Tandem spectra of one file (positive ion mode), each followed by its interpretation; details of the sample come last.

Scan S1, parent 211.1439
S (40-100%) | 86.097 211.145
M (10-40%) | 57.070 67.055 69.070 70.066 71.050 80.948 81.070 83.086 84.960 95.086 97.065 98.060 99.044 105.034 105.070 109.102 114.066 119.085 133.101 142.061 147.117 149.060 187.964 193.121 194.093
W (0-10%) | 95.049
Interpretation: Tentative composition C11H19N2O2+. Estimated probability 0.65. tR 229 s.
Annotated peaks: 57.070: C4H9+ | 67.055: C5H7+ | 69.070: C5H9+ | 70.066: C4H8N+ | 71.050: C4H7O+ | 81.070: C6H9+ | 83.086: C6H11+ | 86.097: C5H12N+ | 95.049: C6H7O+ | 95.086: C7H11+ | 97.065: C6H9O+ | 98.060: C5H8NO+ | 99.044: C5H7O2+ | 105.034: C7H5O+ | 105.070: C8H9+ | 109.102: C8H13+ | 119.085: C9H11+ (loss of C2H8N2O2) | 133.101: C10H13+ (loss of CH6N2O2) | 211.145: precursor

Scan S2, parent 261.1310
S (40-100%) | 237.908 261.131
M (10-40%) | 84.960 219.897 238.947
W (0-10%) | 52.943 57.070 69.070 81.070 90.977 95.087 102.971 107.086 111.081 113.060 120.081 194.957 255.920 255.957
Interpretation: Tentative composition C10H22NaO6+. This ion alone may not settle the call. tR 229 s.

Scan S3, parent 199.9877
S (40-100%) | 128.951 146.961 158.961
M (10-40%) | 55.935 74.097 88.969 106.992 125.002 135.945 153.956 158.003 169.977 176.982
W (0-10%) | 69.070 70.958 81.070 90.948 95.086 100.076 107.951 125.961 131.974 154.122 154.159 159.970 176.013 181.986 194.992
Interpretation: Likely inorganic or metal-containing ion. Estimated probability 0.80. tR 229 s.

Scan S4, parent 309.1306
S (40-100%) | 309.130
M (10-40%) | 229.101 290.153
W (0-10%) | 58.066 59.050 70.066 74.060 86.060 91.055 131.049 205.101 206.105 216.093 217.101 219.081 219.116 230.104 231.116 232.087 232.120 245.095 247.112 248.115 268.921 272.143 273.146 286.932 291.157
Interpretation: Likely metal adduct ion. Estimated probability 0.53. tR 229 s.

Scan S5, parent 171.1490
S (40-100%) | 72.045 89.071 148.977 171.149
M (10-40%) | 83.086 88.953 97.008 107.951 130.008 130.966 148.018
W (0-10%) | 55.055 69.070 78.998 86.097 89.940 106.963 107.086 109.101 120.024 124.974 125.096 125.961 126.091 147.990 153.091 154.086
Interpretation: [M+H]+ of C9H18N2O; best candidate, uncertain: 3-Cyclohexyl-1,1-dimethylurea, CN(C)C(=O)NC1CCCCC1. tR 231 s.

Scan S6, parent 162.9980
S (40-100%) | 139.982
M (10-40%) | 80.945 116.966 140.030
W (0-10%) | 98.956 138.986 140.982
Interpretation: Likely inorganic or metal-containing ion. Estimated probability 0.80. tR 231 s.

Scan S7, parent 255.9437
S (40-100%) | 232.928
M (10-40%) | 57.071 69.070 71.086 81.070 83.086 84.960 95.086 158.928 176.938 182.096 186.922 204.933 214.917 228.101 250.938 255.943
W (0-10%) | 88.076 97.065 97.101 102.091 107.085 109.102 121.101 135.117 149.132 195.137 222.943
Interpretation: Likely inorganic or metal-containing ion. This scan alone may not settle the call. Estimated probability 0.78. tR 231 s.

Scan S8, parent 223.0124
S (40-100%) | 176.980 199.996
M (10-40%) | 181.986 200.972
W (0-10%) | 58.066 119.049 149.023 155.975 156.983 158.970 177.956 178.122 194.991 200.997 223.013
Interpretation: Likely inorganic or metal-containing ion. This scan alone may not settle the call. Estimated probability 0.78. tR 232 s.

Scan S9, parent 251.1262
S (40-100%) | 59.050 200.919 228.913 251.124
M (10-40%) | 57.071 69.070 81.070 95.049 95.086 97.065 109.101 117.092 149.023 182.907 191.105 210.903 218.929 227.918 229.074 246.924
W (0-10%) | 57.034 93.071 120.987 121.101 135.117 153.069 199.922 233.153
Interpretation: Mass differences fit C2H4O2 to 191.105. Low-mass fragments fit 135.117 C10H15+, 121.101 C9H13+, 117.092 C6H13O2+, 109.101 C8H13+, 97.065 C6H9O+, 95.086 C7H11+, 95.049 C6H7O+, 93.071 C7H9+, 81.070 C6H9+, 69.070 C5H9+, 59.050 C3H7O+, 57.071 C4H9+, 57.034 C3H5O+. tR 232 s.

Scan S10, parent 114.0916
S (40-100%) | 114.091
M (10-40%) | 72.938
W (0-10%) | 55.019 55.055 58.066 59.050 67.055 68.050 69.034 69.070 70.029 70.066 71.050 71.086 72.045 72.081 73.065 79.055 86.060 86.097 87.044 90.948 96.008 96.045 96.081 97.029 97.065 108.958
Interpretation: Ion formula C6H12NO+; adduct and structure open. Estimated probability 1.00. tR 233 s.
Annotated peaks: 55.019: C3H3O+ (loss of C3H9N) | 55.055: C4H7+ (loss of C2H5NO) | 59.050: C3H7O+ (loss of C3H5N) | 67.055: C5H7+ (loss of CH5NO) | 68.050: C4H6N+ (loss of C2H6O) | 69.034: C4H5O+ (loss of C2H7N) | 69.070: C5H9+ (loss of CH3NO) | 70.029: C3H4NO+ (loss of C3H8) | 70.066: C4H8N+ (loss of C2H4O) | 71.050: C4H7O+ (loss of C2H5N) | 71.086: C5H11+ (loss of HNCO) | 72.045: C3H6NO+ (loss of C3H6) | 72.081: C4H10N+ (loss of C2H2O) | 79.055: C6H7+ (loss of H2O + NH3) | 86.060: C4H8NO+ (loss of C2H4) | 86.097: C5H12N+ (loss of CO) | 96.081: C6H10N+ (loss of H2O) | 97.065: C6H9O+ (loss of NH3) | 114.091: precursor

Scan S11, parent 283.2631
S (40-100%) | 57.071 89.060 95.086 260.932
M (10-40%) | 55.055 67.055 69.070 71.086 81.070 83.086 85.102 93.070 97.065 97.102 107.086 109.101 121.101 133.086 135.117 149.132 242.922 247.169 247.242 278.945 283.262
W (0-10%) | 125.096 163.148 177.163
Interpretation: Ion formula C18H35O2+; adduct and structure open. Class: Fatty Acyls. Estimated probability 1.00. tR 234 s.
Annotated peaks: 55.055: C4H7+ | 57.071: C4H9+ | 67.055: C5H7+ | 69.070: C5H9+ | 71.086: C5H11+ | 81.070: C6H9+ | 83.086: C6H11+ | 85.102: C6H13+ | 93.070: C7H9+ | 95.086: C7H11+ | 97.065: C6H9O+ | 97.102: C7H13+ | 107.086: C8H11+ | 109.101: C8H13+ | 121.101: C9H13+ | 125.096: C8H13O+ | 135.117: C10H15+ | 149.132: C11H17+ | 247.242: C18H31+ (loss of 2 H2O) | 283.262: precursor

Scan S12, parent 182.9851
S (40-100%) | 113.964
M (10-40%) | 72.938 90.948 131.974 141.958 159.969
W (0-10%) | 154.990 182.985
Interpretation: Likely inorganic or metal-containing ion. Estimated probability 0.80. tR 234 s.

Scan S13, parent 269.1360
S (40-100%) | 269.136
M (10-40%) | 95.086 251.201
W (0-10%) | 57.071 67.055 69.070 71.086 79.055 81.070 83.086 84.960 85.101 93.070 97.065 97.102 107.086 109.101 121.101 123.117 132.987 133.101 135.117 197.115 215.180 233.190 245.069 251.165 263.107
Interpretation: Tentative composition C12H22NaO5+. This ion alone may not settle the call. Estimated probability 0.72. tR 235 s.
Annotated peaks: 57.071: C4H9+ | 67.055: C5H7+ | 69.070: C5H9+ | 71.086: C5H11+ | 79.055: C6H7+ | 81.070: C6H9+ | 83.086: C6H11+ | 85.101: C6H13+ | 93.070: C7H9+ | 95.086: C7H11+ | 97.065: C6H9O+ | 97.102: C7H13+ | 107.086: C8H11+ | 109.101: C8H13+ | 121.101: C9H13+ | 123.117: C9H15+ | 133.101: C10H13+ | 135.117: C10H15+ | 197.115: C9H18NaO3+ (loss of C3H4O2) | 269.136: precursor

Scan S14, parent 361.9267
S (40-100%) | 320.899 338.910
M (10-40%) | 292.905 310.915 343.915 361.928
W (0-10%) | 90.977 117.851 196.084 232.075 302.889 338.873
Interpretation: Likely inorganic or metal-containing ion. Estimated probability 0.80. tR 235 s.

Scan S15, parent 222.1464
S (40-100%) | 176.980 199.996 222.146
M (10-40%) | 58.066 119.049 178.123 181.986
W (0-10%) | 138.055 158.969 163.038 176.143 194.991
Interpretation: Tentative composition C11H21NNaO2+. Much of the strong signal is not assigned to this ion. tR 236 s.

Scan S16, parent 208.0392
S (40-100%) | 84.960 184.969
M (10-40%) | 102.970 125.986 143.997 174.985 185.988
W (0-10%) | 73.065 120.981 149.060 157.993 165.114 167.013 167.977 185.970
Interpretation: Likely calcium adduct ion: CaC7H10N3O2+. Estimated probability 0.66. tR 237 s.

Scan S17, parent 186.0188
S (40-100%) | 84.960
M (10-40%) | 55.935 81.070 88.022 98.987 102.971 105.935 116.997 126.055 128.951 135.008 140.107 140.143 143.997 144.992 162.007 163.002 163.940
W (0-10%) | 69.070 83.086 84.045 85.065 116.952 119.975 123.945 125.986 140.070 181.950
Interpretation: Likely calcium adduct ion: CaC4H8N3O3+. Estimated probability 0.55. tR 237 s.

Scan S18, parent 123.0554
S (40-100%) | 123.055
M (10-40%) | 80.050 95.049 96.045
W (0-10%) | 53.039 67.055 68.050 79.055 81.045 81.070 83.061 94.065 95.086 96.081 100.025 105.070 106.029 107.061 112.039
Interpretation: Ion formula C6H7N2O+; adduct and structure open. Class: Pyridines and derivatives. Estimated probability 1.00. tR 239 s.
Annotated peaks: 53.039: C4H5+ (loss of C2H2N2O) | 67.055: C5H7+ (loss of CN2O) | 68.050: C4H6N+ (loss of C2HNO) | 80.050: C5H6N+ (loss of HNCO) | 81.045: C4H5N2+ (loss of C2H2O) | 96.045: C5H6NO+ (loss of HCN) | 106.029: C6H4NO+ (loss of NH3) | 123.055: precursor

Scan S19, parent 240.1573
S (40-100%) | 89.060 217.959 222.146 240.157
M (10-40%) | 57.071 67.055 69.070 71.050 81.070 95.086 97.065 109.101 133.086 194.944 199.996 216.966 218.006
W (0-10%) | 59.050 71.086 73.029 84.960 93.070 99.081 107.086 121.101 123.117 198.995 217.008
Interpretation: Mass differences fit H2O to 222.146. Low-mass fragments fit 89.060 C4H9O2+, 73.029 C3H5O2+, 71.086 C5H11+, 71.050 C4H7O+, 69.070 C5H9+, 59.050 C3H7O+, 57.071 C4H9+. Often a marker: 89.060 (polyethylene glycol unit); isomers are possible. tR 240 s.

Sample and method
Instrument: Q Exactive
Preparation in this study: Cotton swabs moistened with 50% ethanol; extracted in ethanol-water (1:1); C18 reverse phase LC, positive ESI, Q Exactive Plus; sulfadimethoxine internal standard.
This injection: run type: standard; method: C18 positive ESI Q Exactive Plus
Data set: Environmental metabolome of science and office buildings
